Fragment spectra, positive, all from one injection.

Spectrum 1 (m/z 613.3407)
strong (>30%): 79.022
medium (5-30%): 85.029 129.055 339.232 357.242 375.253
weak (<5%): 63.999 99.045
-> By mass alone: 85.029 C4H5O2+. Candidate ion formulas, none certain: C32H53O9S+ (score 0.20, explains 100%). It comes off at 3.0 min.

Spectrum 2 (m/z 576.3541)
strong (>30%): 85.029 [C4H5O2+] 339.232 [C23H31O2+] 375.253 [C23H35O4+]
medium (5-30%): 57.034 [C3H5O+] 59.050 [C3H7O+] 71.050 [C4H7O+] 83.050 [C5H7O+] 85.065 [C5H9O+] 87.045 [C4H7O2+] 99.045 [C5H7O2+] 111.044 [C6H7O2+] 121.101 129.055 [C6H9O3+] 135.117 231.138 [C15H19O2+] 293.227 [C22H29+] 321.221 [C23H29O+] 357.243 [C23H33O3+]
-> Best ion formula, uncertain: C32H50NO8+. Confidence 0.70. It comes off at 3.1 min.

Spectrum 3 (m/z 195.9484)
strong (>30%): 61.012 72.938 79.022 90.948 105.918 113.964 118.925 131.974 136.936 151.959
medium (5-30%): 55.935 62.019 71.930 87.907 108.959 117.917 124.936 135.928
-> Likely inorganic or metal-containing ion. Confidence 0.80. It comes off at 3.3 min.

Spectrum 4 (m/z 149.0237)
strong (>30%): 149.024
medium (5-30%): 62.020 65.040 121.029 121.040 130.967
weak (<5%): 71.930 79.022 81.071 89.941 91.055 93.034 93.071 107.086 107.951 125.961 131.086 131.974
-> Ion formula C8H5O3+; adduct and structure open. It comes off at 3.3 min.

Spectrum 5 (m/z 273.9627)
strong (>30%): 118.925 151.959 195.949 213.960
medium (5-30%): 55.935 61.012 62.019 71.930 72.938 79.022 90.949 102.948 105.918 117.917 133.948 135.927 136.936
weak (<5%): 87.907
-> Likely inorganic or metal-containing ion. Confidence 0.80. It comes off at 3.4 min.

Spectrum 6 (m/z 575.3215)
strong (>30%): 83.050 [C5H7O+] 85.029 [C4H5O2+] 171.065 [C8H11O4+] 203.092 [C9H15O5+]
medium (5-30%): 111.044 [C6H7O2+] 127.039 [C6H7O3+] 129.055 [C6H9O3+] 355.225 575.318 [precursor]
-> Likely formula C32H46O9 ([M+H]+, ion C32H47O9+). Class: Steroids and steroid derivatives. Confidence 0.84. It comes off at 3.5 min.

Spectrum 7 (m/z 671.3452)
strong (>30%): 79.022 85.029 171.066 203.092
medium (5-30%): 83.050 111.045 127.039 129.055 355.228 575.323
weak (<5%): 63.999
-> By mass alone: 111.045 C6H7O2+, 85.029 C4H5O2+, 83.050 C5H7O+. It comes off at 3.5 min.

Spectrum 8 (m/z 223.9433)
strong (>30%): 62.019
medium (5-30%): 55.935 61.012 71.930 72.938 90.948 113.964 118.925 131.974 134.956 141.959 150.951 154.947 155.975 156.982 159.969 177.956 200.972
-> Likely inorganic or metal-containing ion. Confidence 0.80. It comes off at 3.6 min.

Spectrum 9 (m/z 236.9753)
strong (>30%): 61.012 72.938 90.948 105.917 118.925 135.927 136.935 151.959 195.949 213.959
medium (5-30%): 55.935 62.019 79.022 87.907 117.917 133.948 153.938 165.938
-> Likely inorganic or metal-containing ion. Confidence 0.80. It comes off at 3.6 min.

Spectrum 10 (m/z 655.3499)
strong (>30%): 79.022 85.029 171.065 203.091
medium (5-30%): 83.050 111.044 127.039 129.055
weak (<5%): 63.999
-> By mass alone: 85.029 C4H5O2+, 83.050 C5H7O+. Candidate ion formulas, none certain: C34H55O10S+ (score 0.16, explains 98%). It comes off at 3.7 min.

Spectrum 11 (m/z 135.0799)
strong (>30%): 107.086 [C8H11+ loss of CO]
medium (5-30%): 79.055 [C6H7+ loss of C3H4O] 91.055 [C7H7+ loss of C2H4O] 105.070 [C8H9+ loss of CH2O] 109.065 [C7H9O+ loss of C2H2] 119.061 135.081 [precursor]
-> Likely formula C9H10O ([M+H]+, ion C9H11O+). Class: Benzene and substituted derivatives. Confidence 0.88. It comes off at 3.9 min.
Structure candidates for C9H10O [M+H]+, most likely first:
3,4-Dimethylbenzaldehyde, Cc1ccc(C=O)cc1C (0.15)
2,4-Dimethylbenzaldehyde, Cc1ccc(C=O)c(C)c1 (0.07)
3,5-Dimethylbenzaldehyde, Cc1cc(C)cc(C=O)c1 (0.04)
something else (0.74)

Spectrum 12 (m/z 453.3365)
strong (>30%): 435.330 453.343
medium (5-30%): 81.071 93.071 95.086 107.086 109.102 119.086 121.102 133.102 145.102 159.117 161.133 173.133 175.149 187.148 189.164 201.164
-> By mass alone: 173.133 C13H17+, 161.133 C12H17+, 159.117 C12H15+, 145.102 C11H13+, 119.086 C9H11+, 109.102 C8H13+, 107.086 C8H11+, 95.086 C7H11+, 93.071 C7H9+, 81.071 C6H9+. It comes off at 4.0 min.

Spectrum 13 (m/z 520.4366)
strong (>30%): 421.347 [C30H45O+ loss of C2H13NO3] 457.369 [C30H49O3+ loss of C2H9NO] 520.437 [precursor]
medium (5-30%): 81.071 [C6H9+] 95.086 [C7H11+] 107.086 [C8H11+] 109.102 [C8H13+] 121.102 133.101 135.117 147.117 165.128 [C11H17O+] 173.133 [C13H17+] 193.123 [C12H17O2+] 203.180 [C15H23+] 249.186 [C16H25O2+] 269.227 [C20H29+] 403.335 [C30H43+]
-> Likely formula C32H54O4 ([M+NH4]+, ion C32H58NO4+). Confidence 0.75. It comes off at 4.1 min.

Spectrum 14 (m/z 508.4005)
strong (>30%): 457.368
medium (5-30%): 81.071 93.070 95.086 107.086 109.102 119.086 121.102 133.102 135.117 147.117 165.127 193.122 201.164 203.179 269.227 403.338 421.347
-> Likely formula C30H50O5 ([M+NH4]+, ion C30H54NO5+). It comes off at 4.3 min.

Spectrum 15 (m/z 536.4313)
strong (>30%): 457.368 [C30H49O3+ loss of C2H9NO2] 536.431 [precursor]
medium (5-30%): 93.071 [C7H9+] 95.086 [C7H11+] 107.086 [C8H11+] 109.066 [C7H9O+] 109.102 [C8H13+] 119.086 [C9H11+] 121.102 133.102 135.117 147.117 159.117 [C12H15+] 165.128 [C11H17O+] 201.164 [C15H21+] 203.180 [C15H23+] 269.226 [C20H29+] 421.347 [C30H45O+]
-> Best ion formula, uncertain: C32H58NO5+. Confidence 0.80. It comes off at 4.3 min.

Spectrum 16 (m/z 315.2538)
strong (>30%): 81.071 [C6H9+] 85.102 [C6H13+] 95.086 [C7H11+] 113.097 [C7H13O+] 133.102 233.226 [C17H29+ loss of CH6O4] 279.233 [C18H31O2+ loss of 2 H2O] 297.242 [C18H33O3+ loss of H2O]
medium (5-30%): 67.055 [C5H7+] 83.087 [C6H11+] 93.071 [C7H9+] 97.102 [C7H13+] 109.102 [C8H13+] 121.102 149.133 [C11H17+] 243.212 [C18H27+ loss of H8O4] 255.233 [C16H31O2+ loss of C2H4O2] 261.222 [C18H29O+ loss of 3 H2O]
-> Likely formula C18H34O4 ([M+H]+, ion C18H35O4+). Class: Fatty Acyls. Confidence 0.89. It comes off at 4.5 min.

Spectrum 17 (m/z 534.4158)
strong (>30%): 107.086 [C8H11+] 125.096 [C8H13O+] 534.418 [precursor]
medium (5-30%): 59.050 [C3H7O+] 60.954 95.086 [C7H11+] 133.101 154.022 161.099 207.174 [C14H23O+] 377.402 377.446 421.295 [C25H41O5+] 431.227 493.328
-> Best ion formula, uncertain: C32H56NO5+. Confidence 0.69. It comes off at 4.5 min.

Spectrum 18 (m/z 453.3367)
strong (>30%): 453.337 [precursor]
medium (5-30%): 69.071 [C5H9+] 81.071 [C6H9+] 95.086 [C7H11+] 107.086 [C8H11+] 109.102 [C8H13+] 119.086 [C9H11+] 121.102 123.118 [C9H15+] 133.101 135.118 137.132 [C10H17+] 145.101 [C11H13+] 175.149 [C13H19+] 215.180 [C16H23+] 217.159 [C15H21O+] 407.331 [C29H43O+ loss of CH2O2] 435.328 [C30H43O2+ loss of H2O]
-> Ion formula C30H45O3+; adduct and structure open. A better scan would help confirm this. Confidence 0.98. It comes off at 4.6 min.

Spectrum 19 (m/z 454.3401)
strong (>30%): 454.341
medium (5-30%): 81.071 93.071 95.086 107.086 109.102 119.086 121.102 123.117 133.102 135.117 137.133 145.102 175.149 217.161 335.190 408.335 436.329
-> Ion formula C30H45O3+; adduct and structure open. The selected precursor is its M+1 isotope peak. Confidence 0.97. It comes off at 4.6 min.

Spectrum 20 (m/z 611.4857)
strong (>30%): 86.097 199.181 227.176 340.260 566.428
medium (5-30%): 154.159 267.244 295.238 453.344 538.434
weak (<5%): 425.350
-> Losses from the precursor: C2H7N to 566.428. By mass alone: 154.159 C10H20N+, 86.097 C5H12N+. It comes off at 4.7 min.

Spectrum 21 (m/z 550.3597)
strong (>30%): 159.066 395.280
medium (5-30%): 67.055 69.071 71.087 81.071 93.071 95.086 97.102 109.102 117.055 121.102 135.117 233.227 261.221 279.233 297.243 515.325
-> Losses from the precursor: H2O + NH3 to 515.325. By mass alone: 117.055 C5H9O3+, 109.102 C8H13+, 97.102 C7H13+, 95.086 C7H11+, 93.071 C7H9+, 81.071 C6H9+, 71.087 C5H11+, 69.071 C5H9+, 67.055 C5H7+. Candidate ion formulas, none certain: C27H52NO10+ (score 0.47, explains 93%). It comes off at 4.8 min.

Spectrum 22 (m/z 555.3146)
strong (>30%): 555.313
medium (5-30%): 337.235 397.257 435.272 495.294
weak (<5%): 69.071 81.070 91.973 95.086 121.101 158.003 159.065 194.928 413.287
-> Losses from the precursor: C2H4O2 to 495.294. By mass alone: 95.086 C7H11+, 81.070 C6H9+. Candidate ion formulas, none certain: C27H48NaO10+ (score 0.24, explains 86%). It comes off at 4.9 min.

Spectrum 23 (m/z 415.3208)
strong (>30%): 415.322 [precursor]
medium (5-30%): 81.071 [C6H9+] 93.070 [C7H9+] 95.086 [C7H11+] 107.086 [C8H11+] 109.102 [C8H13+] 119.086 [C9H11+] 121.102 133.102 135.117 137.060 [C8H9O2+] 138.063 165.091 [C10H13O2+] 191.180 [C14H23+] 278.183 319.194 337.204 397.310 [C27H41O2+ loss of H2O]
-> Likely formula C27H42O3 ([M+H]+, ion C27H43O3+). Confidence 0.82. It comes off at 4.9 min.

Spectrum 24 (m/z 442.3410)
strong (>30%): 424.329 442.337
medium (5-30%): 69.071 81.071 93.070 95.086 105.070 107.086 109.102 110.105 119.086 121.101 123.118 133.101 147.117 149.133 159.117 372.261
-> Best ion formula, uncertain: C29H45O3+. The selected precursor is its M+1 isotope peak. Confidence 0.56. It comes off at 5.1 min.

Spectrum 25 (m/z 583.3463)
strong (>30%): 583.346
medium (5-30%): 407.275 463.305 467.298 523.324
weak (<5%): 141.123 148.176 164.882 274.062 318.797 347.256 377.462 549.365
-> Losses from the precursor: C2H4O2 to 523.324. Candidate ion formulas, none certain: C29H52NaO10+ (score 0.11, explains 66%). It comes off at 5.1 min.

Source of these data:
Sample origin: Cerbera manghas
Mass spectrometer: Q Exactive
Sample: extract: ethyl acetate (100%); method: Q Exactive, reverse phase C18, ESI positive; material: leaves
Study: sdiv ecometabolomics toydataset
